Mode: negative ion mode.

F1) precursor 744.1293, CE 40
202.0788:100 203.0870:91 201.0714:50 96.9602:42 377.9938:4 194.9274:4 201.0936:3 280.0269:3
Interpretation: Candidate ion formulas, none certain: C18H40N3O22P2S- (score 0.42, explains 94%). Retention time: 365 s.

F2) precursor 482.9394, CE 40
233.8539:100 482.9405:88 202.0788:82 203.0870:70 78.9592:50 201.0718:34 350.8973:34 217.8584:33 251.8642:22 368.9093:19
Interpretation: Precursor loses C5H8O4 to 350.8973. Retention time: 368 s.

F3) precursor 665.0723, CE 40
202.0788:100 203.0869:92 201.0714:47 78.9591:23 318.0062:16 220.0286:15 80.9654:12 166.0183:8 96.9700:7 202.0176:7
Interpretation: Candidate ion formulas, none certain: C22H27N4O14P2S- (score 0.14, explains 86%). Retention time: 367 s.

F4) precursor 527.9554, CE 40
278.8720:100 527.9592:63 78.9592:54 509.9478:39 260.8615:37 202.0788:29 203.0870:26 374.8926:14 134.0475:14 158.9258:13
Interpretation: Likely inorganic or metal-containing ion. Retention time: 368 s.

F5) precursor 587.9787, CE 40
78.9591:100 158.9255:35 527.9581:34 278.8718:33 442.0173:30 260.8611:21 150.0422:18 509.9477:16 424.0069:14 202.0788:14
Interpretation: Likely inorganic or metal-containing ion. The spectrum may be mixed. Retention time: 368 s.

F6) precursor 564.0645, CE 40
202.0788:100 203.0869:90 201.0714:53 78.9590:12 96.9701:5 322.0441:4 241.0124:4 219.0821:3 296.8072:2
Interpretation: Candidate ion formulas, none certain: C15H24N3O16P2- (score 0.31, explains 93%). Retention time: 364 s.

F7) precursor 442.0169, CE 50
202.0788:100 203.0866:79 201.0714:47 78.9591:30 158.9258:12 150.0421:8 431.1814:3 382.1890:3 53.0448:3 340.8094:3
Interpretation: Reads as copper adduct ion (CuC14H19O12-). Retention time: 368 s.

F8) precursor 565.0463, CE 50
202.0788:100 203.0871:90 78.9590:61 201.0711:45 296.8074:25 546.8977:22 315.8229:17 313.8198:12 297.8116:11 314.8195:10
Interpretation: Tentatively Uridine diphosphate glucose, O=c1nc(O)ccn1C1OC(COP(=O)(O)OP(=O)(O)OC2OC(CO)C(O)C(O)C2O)C(O)C1O or a related isomer (C15H24N2O17P2, [M-H]-). Class: Pyrimidine nucleotides. A better scan would help confirm this. Retention time: 368 s.
Fragment ions: 78.9590: O3P-
Structure candidates for C15H24N2O17P2 [M-H]-, most likely first: Uridine diphosphate glucose, O=c1nc(O)ccn1C1OC(COP(=O)(O)OP(=O)(O)OC2OC(CO)C(O)C(O)C2O)C(O)C1O: 0.64; O=c1ccn(C2OC(COP(=O)(O)OP(=O)(O)OC3OC(C(O)CO)C(O)C3O)C(O)C2O)c(=O)[nH]1: 0.07; O=CC(O)C(O)C(O)C(CO)OP(=O)(OCC1OC(n2ccc(=O)[nH]c2=O)C(O)C1O)OP(=O)(O)O: 0.04; O=c1ccn(C2OC(COP(=O)(O)OP(=O)(O)OCC3(O)OC(CO)C(O)C3O)C(O)C2O)c(=O)[nH]1: 0.03; something else: 0.22

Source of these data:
Acquired on: Thermo Orbitrap Exploris 120
Run type: pooled QC
This injection: chromatography: HILIC; Premier ZHILIC column (2.1 × 100 mm, 1.7 μm); material: Colon
Data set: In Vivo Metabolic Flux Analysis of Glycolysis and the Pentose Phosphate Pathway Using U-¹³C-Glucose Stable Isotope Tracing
